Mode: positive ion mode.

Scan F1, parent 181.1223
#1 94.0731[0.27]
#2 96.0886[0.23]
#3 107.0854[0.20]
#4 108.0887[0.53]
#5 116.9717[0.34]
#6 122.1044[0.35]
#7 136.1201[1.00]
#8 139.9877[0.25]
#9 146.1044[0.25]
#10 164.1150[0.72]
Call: C11H17O2+; most likely C11H16O2 as [M+H]+. No structure assigned. Some main peaks are unassigned, so the spectrum may be mixed. Eluted at 7.9 min.

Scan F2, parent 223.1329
#1 55.0541[0.42] = C4H7+
#2 81.0696[0.42] = C6H9+
#3 93.0696[0.50] = C7H9+
#4 95.0852[0.62] = C7H11+
#5 107.0853[0.47] = C8H11+
#6 121.1009[0.45] = C9H13+
#7 125.0959[0.50] = C8H13O+
#8 163.0574[0.72]
#9 163.1115[0.69] = C11H15O+
#10 223.1324[1.00] = C13H19O3+ precursor
Call: The ion is C13H19O3+. Confidence 1.00. Eluted at 7.7 min.

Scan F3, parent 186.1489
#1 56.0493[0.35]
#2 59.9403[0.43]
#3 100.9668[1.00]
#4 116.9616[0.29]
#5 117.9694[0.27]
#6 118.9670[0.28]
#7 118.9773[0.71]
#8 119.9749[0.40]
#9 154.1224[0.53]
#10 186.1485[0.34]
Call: C10H20NO2+; most likely C10H19NO2 as [M+H]+. No structure assigned. Some main peaks are unassigned, so the spectrum may be mixed. Eluted at 7.6 min.

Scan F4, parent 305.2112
#1 81.0696[0.37] = C6H9+
#2 109.1009[0.36] = C8H13+
#3 119.0853[0.38] = C9H11+
#4 121.1009[0.37] = C9H13+
#5 135.0803[0.40] = C9H11O+
#6 149.0960[0.37] = C10H13O+
#7 161.0961[0.40] = C11H13O+
#8 287.1639[0.70]
#9 287.1834[1.00]
#10 305.2113[0.92] = C19H29O3+ precursor
Call: The ion is C19H29O3+. Confidence 0.99. Eluted at 7.8 min.

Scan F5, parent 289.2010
#1 81.0695[0.47] = C6H9+
#2 85.1008[0.34] = C6H13+
#3 95.0851[0.56] = C7H11+
#4 119.0852[0.39] = C9H11+
#5 135.0801[0.33] = C9H11O+
#6 177.0906[0.39]
#7 189.0906[0.74]
#8 193.1584[0.32] = C13H21O+
#9 221.1532[1.00] = C14H21O2+
#10 271.1689[0.73]
Call: C15H29O5+; most likely C15H28O5 as [M+H]+. No structure assigned. Confidence 0.77. Eluted at 7.8 min.

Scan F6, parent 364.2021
#1 71.0851[0.05] = C5H11+
#2 93.0567[0.03] = C6H7N+•
#3 99.0799[0.07] = C6H11O+
#4 119.0598[0.02] = C7H7N2+
#5 120.0802[0.12] = C8H10N+
#6 212.1172[0.06] = C13H14N3+
#7 218.1531[0.07] = C14H20NO+
#8 250.0966[0.03] = C15H12N3O+
#9 346.2728[0.03]
#10 364.2008[1.00] = C22H26N3O2+ precursor
Call: C22H26N3O2+; most likely C22H25N3O2 as [M+H]+. No structure assigned. Confidence 0.84. Eluted at 7.8 min.

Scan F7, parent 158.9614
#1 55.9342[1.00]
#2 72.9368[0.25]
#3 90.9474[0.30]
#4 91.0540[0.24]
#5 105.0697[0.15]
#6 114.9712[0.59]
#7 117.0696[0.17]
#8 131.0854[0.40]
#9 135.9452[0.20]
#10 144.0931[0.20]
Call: Reads as inorganic or metal-containing ion. Confidence 0.80. Eluted at 7.6 min.

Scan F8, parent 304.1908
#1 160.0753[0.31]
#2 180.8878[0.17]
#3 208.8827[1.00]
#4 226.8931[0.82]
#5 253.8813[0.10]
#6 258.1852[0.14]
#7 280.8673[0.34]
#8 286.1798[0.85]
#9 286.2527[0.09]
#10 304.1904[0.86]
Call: Precursor loses H2O to 286.1798, CH2O2 to 258.1852. Eluted at 7.8 min.

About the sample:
Acquired on: Orbitrap Fusion Lumos
Method: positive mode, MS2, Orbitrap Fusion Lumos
Material: algal extract
Title: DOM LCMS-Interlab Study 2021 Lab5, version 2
